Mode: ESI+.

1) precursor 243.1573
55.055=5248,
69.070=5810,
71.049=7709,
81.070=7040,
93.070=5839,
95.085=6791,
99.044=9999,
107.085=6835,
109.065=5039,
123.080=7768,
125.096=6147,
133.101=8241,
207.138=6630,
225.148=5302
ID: C13H23O4+; most likely C13H22O4 as [M+H]+. No structure assigned. Estimated probability 0.87. It comes off at 160 s.
Peaks:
- m/z 55.055 C4H7+
- m/z 69.070 C5H9+
- m/z 71.049 C4H7O+
- m/z 81.070 C6H9+
- m/z 93.070 C7H9+
- m/z 95.085 C7H11+
- m/z 99.044 C5H7O2+
- m/z 107.085 C8H11+
- m/z 109.065 C7H9O+
- m/z 207.138 C13H19O2+
- m/z 225.148 C13H21O3+

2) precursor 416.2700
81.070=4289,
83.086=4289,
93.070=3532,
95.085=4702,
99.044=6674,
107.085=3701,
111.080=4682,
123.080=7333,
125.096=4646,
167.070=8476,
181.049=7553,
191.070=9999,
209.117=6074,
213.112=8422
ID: Low-mass fragments fit 107.085 C8H11+, 95.085 C7H11+, 93.070 C7H9+, 83.086 C6H11+, 81.070 C6H9+. No formula scored well. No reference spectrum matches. It comes off at 162 s.

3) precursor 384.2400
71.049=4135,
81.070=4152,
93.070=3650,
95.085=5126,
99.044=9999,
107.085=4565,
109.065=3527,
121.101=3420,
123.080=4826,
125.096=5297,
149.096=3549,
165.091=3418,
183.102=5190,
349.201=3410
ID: C20H34NO6+; most likely C20H30O6 as [M+NH4]+. No structure assigned. Estimated probability 0.90. It comes off at 169 s.
Peaks:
- m/z 71.049 C4H7O+
- m/z 81.070 C6H9+
- m/z 93.070 C7H9+
- m/z 95.085 C7H11+
- m/z 99.044 C5H7O2+
- m/z 107.085 C8H11+
- m/z 109.065 C7H9O+
- m/z 165.091 C10H13O2+
- m/z 183.102 C10H15O3+
- m/z 349.201 C20H29O5+

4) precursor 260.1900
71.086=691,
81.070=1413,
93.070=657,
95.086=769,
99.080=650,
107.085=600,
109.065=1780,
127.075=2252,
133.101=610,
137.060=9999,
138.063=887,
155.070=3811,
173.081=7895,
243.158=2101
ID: Low-mass fragments fit 95.086 C7H11+, 81.070 C6H9+, 71.086 C5H11+. No formula scored well. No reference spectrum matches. It comes off at 209 s.

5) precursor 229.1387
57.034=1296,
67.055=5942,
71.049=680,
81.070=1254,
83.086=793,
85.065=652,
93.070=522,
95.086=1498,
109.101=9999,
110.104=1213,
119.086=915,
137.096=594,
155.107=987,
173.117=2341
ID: Low-mass fragments fit 109.101 C8H13+, 95.086 C7H11+, 93.070 C7H9+, 83.086 C6H11+, 81.070 C6H9+, 71.049 C4H7O+, 67.055 C5H7+, 57.034 C3H5O+. No formula scored well. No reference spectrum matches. It comes off at 209 s.

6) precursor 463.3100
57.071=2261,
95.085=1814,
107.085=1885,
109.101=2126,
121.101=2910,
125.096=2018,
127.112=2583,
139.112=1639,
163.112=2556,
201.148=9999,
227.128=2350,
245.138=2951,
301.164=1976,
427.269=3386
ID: Ion formula probably C23H44NO8+. The selected precursor is its M+1 isotope peak. Estimated probability 0.70. It comes off at 229 s.

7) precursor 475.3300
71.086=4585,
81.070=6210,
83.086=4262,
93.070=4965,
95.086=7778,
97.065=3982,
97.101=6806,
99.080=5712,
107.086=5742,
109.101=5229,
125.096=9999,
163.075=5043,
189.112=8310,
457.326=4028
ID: Low-mass fragments fit 109.101 C8H13+, 107.086 C8H11+, 97.101 C7H13+, 95.086 C7H11+, 93.070 C7H9+, 83.086 C6H11+, 81.070 C6H9+, 71.086 C5H11+. No formula scored well. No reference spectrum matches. It comes off at 249 s.

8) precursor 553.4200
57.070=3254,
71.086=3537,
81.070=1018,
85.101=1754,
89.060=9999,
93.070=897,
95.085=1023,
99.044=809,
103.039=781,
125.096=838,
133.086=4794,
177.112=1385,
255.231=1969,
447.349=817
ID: Low-mass fragments fit 103.039 C4H7O3+, 95.085 C7H11+, 93.070 C7H9+, 89.060 C4H9O2+, 85.101 C6H13+, 81.070 C6H9+, 71.086 C5H11+, 57.070 C4H9+. Commonly read as 89.060 (polyethylene glycol unit), though other structures fit. No formula scored well. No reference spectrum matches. It comes off at 288 s.

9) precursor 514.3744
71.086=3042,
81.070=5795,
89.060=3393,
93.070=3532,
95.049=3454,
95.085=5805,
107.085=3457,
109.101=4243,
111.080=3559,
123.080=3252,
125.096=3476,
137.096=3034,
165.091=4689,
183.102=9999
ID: C28H52NO7+; most likely C28H48O7 as [M+NH4]+. No structure assigned. Estimated probability 0.80. It comes off at 291 s.
Peaks:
- m/z 71.086 C5H11+
- m/z 81.070 C6H9+
- m/z 93.070 C7H9+
- m/z 95.049 C6H7O+
- m/z 95.085 C7H11+
- m/z 107.085 C8H11+
- m/z 109.101 C8H13+
- m/z 111.080 C7H11O+
- m/z 137.096 C9H13O+
- m/z 165.091 C10H13O2+
- m/z 183.102 C10H15O3+

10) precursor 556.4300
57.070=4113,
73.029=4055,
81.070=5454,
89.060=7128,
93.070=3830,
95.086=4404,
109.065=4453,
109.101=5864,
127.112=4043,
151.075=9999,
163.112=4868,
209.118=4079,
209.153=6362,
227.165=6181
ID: Low-mass fragments fit 109.101 C8H13+, 95.086 C7H11+, 93.070 C7H9+, 89.060 C4H9O2+, 81.070 C6H9+, 73.029 C3H5O2+, 57.070 C4H9+. Commonly read as 89.060 (polyethylene glycol unit), though other structures fit. No formula scored well. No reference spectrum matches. It comes off at 301 s.

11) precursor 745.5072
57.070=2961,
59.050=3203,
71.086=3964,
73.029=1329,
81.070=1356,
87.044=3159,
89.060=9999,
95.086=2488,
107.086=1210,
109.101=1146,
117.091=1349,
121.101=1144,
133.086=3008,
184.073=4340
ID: Low-mass fragments fit 109.101 C8H13+, 107.086 C8H11+, 95.086 C7H11+, 89.060 C4H9O2+, 87.044 C4H7O2+, 81.070 C6H9+, 73.029 C3H5O2+, 71.086 C5H11+, 59.050 C3H7O+, 57.070 C4H9+. Commonly read as 89.060 (polyethylene glycol unit), though other structures fit. No formula scored well. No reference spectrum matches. It comes off at 313 s.

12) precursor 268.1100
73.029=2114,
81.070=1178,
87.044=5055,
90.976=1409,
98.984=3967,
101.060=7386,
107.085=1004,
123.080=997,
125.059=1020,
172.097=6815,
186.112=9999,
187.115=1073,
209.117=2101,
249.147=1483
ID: Low-mass fragments fit 107.085 C8H11+, 87.044 C4H7O2+, 81.070 C6H9+, 73.029 C3H5O2+. No formula scored well. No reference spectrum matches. It comes off at 332 s.

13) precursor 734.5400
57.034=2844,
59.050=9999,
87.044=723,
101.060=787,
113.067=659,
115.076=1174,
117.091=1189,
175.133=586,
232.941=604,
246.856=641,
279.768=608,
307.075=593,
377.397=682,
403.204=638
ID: Low-mass fragments fit 115.076 C6H11O2+, 87.044 C4H7O2+, 59.050 C3H7O+, 57.034 C3H5O+. Tentative formulas, best first: C39H76NO11+ (64% of fragment height). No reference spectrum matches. It comes off at 379 s.

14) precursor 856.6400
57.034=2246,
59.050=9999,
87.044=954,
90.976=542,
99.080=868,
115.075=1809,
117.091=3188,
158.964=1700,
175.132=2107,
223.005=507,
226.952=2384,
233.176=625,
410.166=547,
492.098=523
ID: Low-mass fragments fit 87.044 C4H7O2+, 59.050 C3H7O+, 57.034 C3H5O+. No formula scored well. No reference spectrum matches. It comes off at 455 s.

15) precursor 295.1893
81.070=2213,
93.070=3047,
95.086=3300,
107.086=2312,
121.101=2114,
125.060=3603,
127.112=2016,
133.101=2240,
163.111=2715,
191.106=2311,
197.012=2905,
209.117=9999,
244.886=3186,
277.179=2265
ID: C17H27O4+; most likely C17H26O4 as [M+H]+. No structure assigned. Estimated probability 0.85. It comes off at 484 s.
Peaks:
- m/z 81.070 C6H9+
- m/z 93.070 C7H9+
- m/z 95.086 C7H11+
- m/z 107.086 C8H11+
- m/z 125.060 C7H9O2+
- m/z 127.112 C8H15O+
- m/z 191.106 C12H15O2+
- m/z 209.117 C12H17O3+
- m/z 277.179 C17H25O3+

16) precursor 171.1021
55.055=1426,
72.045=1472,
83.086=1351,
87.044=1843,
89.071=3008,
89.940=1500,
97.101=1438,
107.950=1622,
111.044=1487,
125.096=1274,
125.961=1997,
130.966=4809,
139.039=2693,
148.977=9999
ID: C9H15O3+; most likely C9H14O3 as [M+H]+. No structure assigned. Much of the strong signal is not assigned to this ion. It comes off at 485 s.

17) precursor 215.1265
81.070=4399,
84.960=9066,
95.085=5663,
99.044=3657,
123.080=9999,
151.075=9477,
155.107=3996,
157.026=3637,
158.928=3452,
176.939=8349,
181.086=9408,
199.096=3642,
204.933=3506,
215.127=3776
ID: Ion formula probably C11H19O4+. Another ion of the same compound would help confirm this. Estimated probability 0.78. It comes off at 489 s.
Peaks:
- m/z 81.070 C6H9+
- m/z 95.085 C7H11+
- m/z 99.044 C5H7O2+
- m/z 151.075 C9H11O2+
- m/z 155.107 C9H15O2+
- m/z 181.086 C10H13O3+
- m/z 199.096 C10H15O4+
- m/z 215.127 C11H19O4+ precursor

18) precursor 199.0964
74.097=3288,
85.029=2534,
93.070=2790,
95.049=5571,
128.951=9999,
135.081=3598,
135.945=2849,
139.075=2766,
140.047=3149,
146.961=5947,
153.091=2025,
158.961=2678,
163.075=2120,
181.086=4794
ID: C10H15O4+; most likely C10H14O4 as [M+H]+. No structure assigned. Estimated probability 0.92. It comes off at 492 s.
Peaks:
- m/z 85.029 C4H5O2+
- m/z 93.070 C7H9+
- m/z 95.049 C6H7O+
- m/z 139.075 C8H11O2+
- m/z 140.047 C7H8O3+•
- m/z 153.091 C9H13O2+
- m/z 163.075 C10H11O2+
- m/z 181.086 C10H13O3+
Ranked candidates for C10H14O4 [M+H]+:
- 1-(2-methyl-5-oxooxolan-2-yl)pentane-1,4-dione, CC(=O)CCC(=O)C1(C)CCC(=O)O1 (0.35)
- 2-(3-carboxy-2-hydroxypropyl)-3-methyl-2-cyclopentenone, CC1=C(CC(O)CC(=O)O)C(=O)CC1 (0.06)
- Stagonolide d, CC1OC(=O)CCC(O)C=CC2OC12 (0.04)
- other (0.55)

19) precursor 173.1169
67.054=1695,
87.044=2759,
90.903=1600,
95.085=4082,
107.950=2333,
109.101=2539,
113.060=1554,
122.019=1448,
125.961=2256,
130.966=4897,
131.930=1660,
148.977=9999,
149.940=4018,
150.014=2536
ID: Ion formula probably C9H17O3+. Much of the strong signal is not assigned to this ion. It comes off at 505 s.

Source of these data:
Sample origin: Homo sapiens
MS platform: Q Exactive
Run details: method: C18 reverse phase, positive ESI, Q Exactive; time: day 1; material: oral cavity swab; extract: ethanol-water (9:1)
Keywords: SEED, untargeted metabolomics, fecal
Repository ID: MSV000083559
